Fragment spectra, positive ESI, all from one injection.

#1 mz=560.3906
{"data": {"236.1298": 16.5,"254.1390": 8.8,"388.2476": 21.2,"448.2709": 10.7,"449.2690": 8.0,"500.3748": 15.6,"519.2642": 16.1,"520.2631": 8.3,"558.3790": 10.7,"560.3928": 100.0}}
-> Tentative composition C31H55NNaO6+. This scan alone may not settle the call. It comes off at 9.7 min.

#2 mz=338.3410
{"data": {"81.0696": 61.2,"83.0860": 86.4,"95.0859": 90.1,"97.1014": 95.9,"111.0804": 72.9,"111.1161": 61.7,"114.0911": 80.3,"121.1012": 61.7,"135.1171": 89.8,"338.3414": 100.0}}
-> C22H44NO+; most likely C22H43NO as [M+H]+. No structure assigned. It comes off at 9.9 min.
Fragment ions: 338.3414 = C22H44NO+ precursor; 135.1171 = C10H15+; 121.1012 = C9H13+; 114.0911 = C6H12NO+; 111.1161 = C8H15+; 111.0804 = C7H11O+; 97.1014 = C7H13+; 95.0859 = C7H11+; 83.0860 = C6H11+; 81.0696 = C6H9+

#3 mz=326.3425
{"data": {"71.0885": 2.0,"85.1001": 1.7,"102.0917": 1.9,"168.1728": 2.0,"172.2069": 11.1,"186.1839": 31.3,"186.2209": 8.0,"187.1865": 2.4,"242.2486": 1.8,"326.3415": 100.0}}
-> Tentative composition C21H44NO+. This scan alone may not settle the call. It comes off at 10.0 min.
Fragment ions: 326.3415 = C21H44NO+ precursor; 186.2209 = C12H28N+; 186.1839 = C11H24NO+; 102.0917 = C5H12NO+; 85.1001 = C6H13+

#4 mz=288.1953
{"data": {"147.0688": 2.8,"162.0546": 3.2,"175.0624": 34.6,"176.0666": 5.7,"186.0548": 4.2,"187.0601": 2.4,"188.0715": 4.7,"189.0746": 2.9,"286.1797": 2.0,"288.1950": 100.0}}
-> Ion formula C18H26NO2+; adduct and structure open. This scan alone may not settle the call. It comes off at 10.0 min.
Fragment ions: 288.1950 = C18H26NO2+ precursor; 175.0624 = C10H9NO2+•; 162.0546 = C9H8NO2+

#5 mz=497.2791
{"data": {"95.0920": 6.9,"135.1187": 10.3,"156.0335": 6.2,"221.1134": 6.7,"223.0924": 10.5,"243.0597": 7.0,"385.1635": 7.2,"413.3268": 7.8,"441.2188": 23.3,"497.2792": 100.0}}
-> Tentative composition C24H41N4O5S+. This scan alone may not settle the call. It comes off at 10.1 min.

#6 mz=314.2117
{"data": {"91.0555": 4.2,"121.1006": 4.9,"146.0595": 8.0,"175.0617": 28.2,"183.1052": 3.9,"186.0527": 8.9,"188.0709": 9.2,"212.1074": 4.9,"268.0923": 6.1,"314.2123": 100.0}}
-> C20H28NO2+; most likely C20H27NO2 as [M+H]+. No structure assigned. It comes off at 10.2 min.

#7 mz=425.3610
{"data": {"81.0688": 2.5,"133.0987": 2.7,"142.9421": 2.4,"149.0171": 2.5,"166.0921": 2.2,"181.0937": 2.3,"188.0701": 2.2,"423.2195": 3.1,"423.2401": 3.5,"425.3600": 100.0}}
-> Tentative composition C26H49O4+. This scan alone may not settle the call. It comes off at 10.2 min.

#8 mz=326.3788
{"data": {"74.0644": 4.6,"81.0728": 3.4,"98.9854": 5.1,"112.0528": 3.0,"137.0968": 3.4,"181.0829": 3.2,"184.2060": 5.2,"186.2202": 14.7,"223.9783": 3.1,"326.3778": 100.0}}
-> Tentatively Didecyl-dimethylammonium, CCCCCCCCCC[N+](C)(C)CCCCCCCCCC or a related isomer (C22H48N, [M]+). It comes off at 10.3 min.

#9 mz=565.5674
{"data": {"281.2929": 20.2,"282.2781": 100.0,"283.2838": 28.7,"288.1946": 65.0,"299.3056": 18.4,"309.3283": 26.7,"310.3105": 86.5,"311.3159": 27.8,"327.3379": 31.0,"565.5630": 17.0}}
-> Tentatively N-[2-(hexadecanoylamino)ethyl]octadecanamide, CCCCCCCCCCCCCCCCCC(=O)NCCNC(=O)CCCCCCCCCCCCCCC or a related isomer (C36H72N2O2, [M+H]+). This scan alone may not settle the call. It comes off at 10.4 min.
Fragment ions: 565.5630 = C36H73N2O2+ precursor; 327.3379 = C20H43N2O+; 310.3105 = C20H40NO+; 299.3056 = C18H39N2O+; 282.2781 = C18H36NO+; 281.2929 = C18H37N2+
Structure candidates for C36H72N2O2 [M+H]+, most likely first: N-[2-(hexadecanoylamino)ethyl]octadecanamide, CCCCCCCCCCCCCCCCCC(=O)NCCNC(=O)CCCCCCCCCCCCCCC 69%; not listed 31%

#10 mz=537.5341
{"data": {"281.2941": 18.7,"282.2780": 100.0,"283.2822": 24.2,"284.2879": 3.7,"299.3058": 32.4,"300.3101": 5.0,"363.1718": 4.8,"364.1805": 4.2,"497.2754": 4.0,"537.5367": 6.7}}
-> Tentatively N-[2-(hexadecanoylamino)ethyl]hexadecanamide, CCCCCCCCCCCCCCCC(=O)NCCNC(=O)CCCCCCCCCCCCCCC or a related isomer (C34H68N2O2, [M+H]+). This scan alone may not settle the call. It comes off at 10.6 min.
Fragment ions: 537.5367 = C34H69N2O2+ precursor; 299.3058 = C18H39N2O+; 282.2780 = C18H36NO+; 281.2941 = C18H37N2+
Structure candidates for C34H68N2O2 [M+H]+, most likely first: N-[2-(hexadecanoylamino)ethyl]hexadecanamide, CCCCCCCCCCCCCCCC(=O)NCCNC(=O)CCCCCCCCCCCCCCC 67%; not listed 33%

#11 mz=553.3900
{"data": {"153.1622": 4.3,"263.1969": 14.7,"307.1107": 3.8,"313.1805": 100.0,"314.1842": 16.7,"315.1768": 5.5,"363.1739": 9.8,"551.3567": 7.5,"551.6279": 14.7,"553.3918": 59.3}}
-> Tentative composition C30H58NaO5S+. It comes off at 10.8 min.
Fragment ions: 553.3918 = C30H58NaO5S+ precursor; 313.1805 = C15H30NaO3S+; 263.1969 = C15H28NaO2+
Structure candidates for C30H58O5S [M+Na]+, most likely first: Didodecyl 3,3'-sulphinylbispropionate, CCCCCCCCCCCCOC(=O)CC[S+]([O-])CCC(=O)OCCCCCCCCCCCC 35%; not listed 65%

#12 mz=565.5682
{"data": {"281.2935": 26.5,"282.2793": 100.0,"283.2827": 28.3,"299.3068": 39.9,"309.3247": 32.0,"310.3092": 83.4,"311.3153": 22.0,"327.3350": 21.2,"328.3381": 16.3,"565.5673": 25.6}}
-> C36H73N2O2+; most likely C36H72N2O2 as [M+H]+. No structure assigned. This scan alone may not settle the call. It comes off at 10.8 min.
Fragment ions: 565.5673 = C36H73N2O2+ precursor; 327.3350 = C20H43N2O+; 310.3092 = C20H40NO+; 309.3247 = C20H41N2+; 282.2793 = C18H36NO+; 281.2935 = C18H37N2+
Structure candidates for C36H72N2O2 [M+H]+, most likely first: N-[2-(hexadecanoylamino)ethyl]octadecanamide, CCCCCCCCCCCCCCCCCC(=O)NCCNC(=O)CCCCCCCCCCCCCCC 25%; N-[4-(hexadecanoylamino)butyl]hexadecanamide, CCCCCCCCCCCCCCCC(=O)NCCCCNC(=O)CCCCCCCCCCCCCCC 14%; not listed 61%

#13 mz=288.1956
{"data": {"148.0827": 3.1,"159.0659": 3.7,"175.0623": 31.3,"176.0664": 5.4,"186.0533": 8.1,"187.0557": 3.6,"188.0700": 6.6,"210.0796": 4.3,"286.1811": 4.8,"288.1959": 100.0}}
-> Ion formula C18H26NO2+; adduct and structure open. This scan alone may not settle the call. It comes off at 10.9 min.
Fragment ions: 288.1959 = C18H26NO2+ precursor; 188.0700 = C11H10NO2+; 175.0623 = C10H9NO2+•

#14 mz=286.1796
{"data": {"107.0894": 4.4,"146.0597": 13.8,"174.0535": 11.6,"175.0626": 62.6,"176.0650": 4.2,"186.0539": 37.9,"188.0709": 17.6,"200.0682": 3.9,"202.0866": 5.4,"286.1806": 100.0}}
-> Reads as calcium adduct ion (CaC15H29NNa+). It comes off at 10.9 min.

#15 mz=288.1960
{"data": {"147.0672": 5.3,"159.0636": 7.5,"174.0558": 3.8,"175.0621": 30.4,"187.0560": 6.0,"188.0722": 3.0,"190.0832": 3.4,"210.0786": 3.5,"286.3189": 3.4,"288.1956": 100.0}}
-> Tentative composition C18H26NO2+. It comes off at 11.2 min.
Fragment ions: 288.1956 = C18H26NO2+ precursor; 175.0621 = C10H9NO2+•; 147.0672 = C9H9NO+•

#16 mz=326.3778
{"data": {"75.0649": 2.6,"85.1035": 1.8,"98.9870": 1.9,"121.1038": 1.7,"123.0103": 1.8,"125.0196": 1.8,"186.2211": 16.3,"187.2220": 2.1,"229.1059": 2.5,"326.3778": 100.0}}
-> Tentatively Didecyl-dimethylammonium, CCCCCCCCCC[N+](C)(C)CCCCCCCCCC or a related isomer (C22H48N, [M]+). It comes off at 11.6 min.

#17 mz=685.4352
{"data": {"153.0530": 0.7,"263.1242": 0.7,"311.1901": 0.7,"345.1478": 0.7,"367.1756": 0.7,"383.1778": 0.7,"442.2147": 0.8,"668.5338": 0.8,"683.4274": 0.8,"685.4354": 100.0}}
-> Ion formula C42H63NaO4P+; adduct and structure open. Another ion of the same compound would help confirm this. It comes off at 12.1 min.

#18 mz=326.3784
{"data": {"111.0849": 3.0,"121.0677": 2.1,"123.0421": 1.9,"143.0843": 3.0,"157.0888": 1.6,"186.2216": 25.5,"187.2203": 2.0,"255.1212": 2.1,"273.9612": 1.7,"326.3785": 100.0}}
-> Tentatively Didecyl-dimethylammonium, CCCCCCCCCC[N+](C)(C)CCCCCCCCCC or a related isomer (C22H48N, [M]+). It comes off at 12.4 min.
Fragment ions: 326.3785 = C22H48N+ precursor; 186.2216 = C12H28N+
Structure candidates for C22H48N [M]+, most likely first: Didecyl-dimethylammonium, CCCCCCCCCC[N+](C)(C)CCCCCCCCCC 33%; not listed 67%

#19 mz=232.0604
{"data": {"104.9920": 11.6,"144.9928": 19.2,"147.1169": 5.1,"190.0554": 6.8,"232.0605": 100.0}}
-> Ion formula C7H15NNaO4S+; adduct and structure open. This scan alone may not settle the call. It comes off at 12.5 min.

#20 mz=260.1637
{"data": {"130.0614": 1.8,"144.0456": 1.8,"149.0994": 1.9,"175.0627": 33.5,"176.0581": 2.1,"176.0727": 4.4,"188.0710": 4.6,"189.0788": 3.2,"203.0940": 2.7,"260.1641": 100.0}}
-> Likely 2-heptyl-3-hydroxy-4(1H)-Quinolone, CCCCCCCc1nc2ccccc2c(O)c1O (C16H21NO2, [M+H]+). This scan alone may not settle the call. It comes off at 12.5 min.
Fragment ions: 260.1641 = C16H22NO2+ precursor; 188.0710 = C11H10NO2+ (piece *CCc1nc2ccccc2c(O)c1O); 175.0627 = C10H9NO2+•
Structure candidates for C16H21NO2 [M+H]+, most likely first: 2-heptyl-3-hydroxy-4(1H)-Quinolone, CCCCCCCc1nc2ccccc2c(O)c1O 78%; not listed 22%

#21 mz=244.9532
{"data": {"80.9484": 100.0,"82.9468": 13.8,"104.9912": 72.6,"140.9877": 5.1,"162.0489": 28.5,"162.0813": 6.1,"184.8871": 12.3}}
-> Likely inorganic or metal-containing ion. It comes off at 12.7 min.

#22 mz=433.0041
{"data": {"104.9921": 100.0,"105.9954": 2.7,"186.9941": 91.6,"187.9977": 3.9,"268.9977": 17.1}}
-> Reads as salt cluster ion (C10H15O10Na6+). It comes off at 12.7 min.

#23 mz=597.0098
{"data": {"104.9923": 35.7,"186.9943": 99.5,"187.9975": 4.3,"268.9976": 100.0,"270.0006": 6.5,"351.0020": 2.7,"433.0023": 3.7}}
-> Reads as salt cluster ion (C14H21O14Na8+). It comes off at 12.7 min.

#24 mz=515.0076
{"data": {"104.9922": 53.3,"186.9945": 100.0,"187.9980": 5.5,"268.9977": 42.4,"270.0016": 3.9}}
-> Reads as salt cluster ion (C12H18O12Na7+). It comes off at 12.7 min.

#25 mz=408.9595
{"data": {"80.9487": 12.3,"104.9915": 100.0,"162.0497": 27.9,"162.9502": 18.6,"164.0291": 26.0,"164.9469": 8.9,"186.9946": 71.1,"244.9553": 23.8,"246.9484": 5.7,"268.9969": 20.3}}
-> Reads as salt cluster ion (C8H12O8ClNa6+). It comes off at 12.8 min.

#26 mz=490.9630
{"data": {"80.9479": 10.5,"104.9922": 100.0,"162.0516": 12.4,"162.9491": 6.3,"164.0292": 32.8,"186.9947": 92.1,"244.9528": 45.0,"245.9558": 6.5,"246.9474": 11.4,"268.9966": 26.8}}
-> Reads as salt cluster ion (C10H15O10ClNa7+). This scan alone may not settle the call. It comes off at 12.8 min.

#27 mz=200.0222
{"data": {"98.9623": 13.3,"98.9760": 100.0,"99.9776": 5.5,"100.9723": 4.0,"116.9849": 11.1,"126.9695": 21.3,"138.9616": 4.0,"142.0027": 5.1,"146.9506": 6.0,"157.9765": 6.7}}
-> Likely inorganic or metal-containing ion. It comes off at 13.4 min.

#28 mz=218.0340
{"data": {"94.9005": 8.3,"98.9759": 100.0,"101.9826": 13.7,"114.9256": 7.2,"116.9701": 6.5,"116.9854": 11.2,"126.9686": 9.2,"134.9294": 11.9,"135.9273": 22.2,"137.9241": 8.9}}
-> Likely inorganic or metal-containing ion. It comes off at 13.5 min.

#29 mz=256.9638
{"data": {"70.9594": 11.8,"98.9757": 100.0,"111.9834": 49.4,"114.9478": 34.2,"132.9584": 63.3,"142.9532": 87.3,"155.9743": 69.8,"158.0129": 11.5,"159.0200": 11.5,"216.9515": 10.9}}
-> Likely inorganic or metal-containing ion. It comes off at 13.6 min.

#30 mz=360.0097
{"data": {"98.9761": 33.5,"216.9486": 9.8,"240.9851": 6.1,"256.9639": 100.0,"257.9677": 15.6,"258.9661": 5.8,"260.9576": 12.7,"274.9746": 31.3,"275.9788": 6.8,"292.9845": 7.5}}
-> Likely inorganic or metal-containing ion. It comes off at 13.6 min.

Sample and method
Species: Pseudomonas aeruginosa
Acquired on: impact
Medium: LB
Setting: static 24-well plate, 37 C
Time: 72 h
Strain: PAO1
Title: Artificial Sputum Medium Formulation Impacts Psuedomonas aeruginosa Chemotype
Tags: artificial sputum medium, ASM, Biofilm
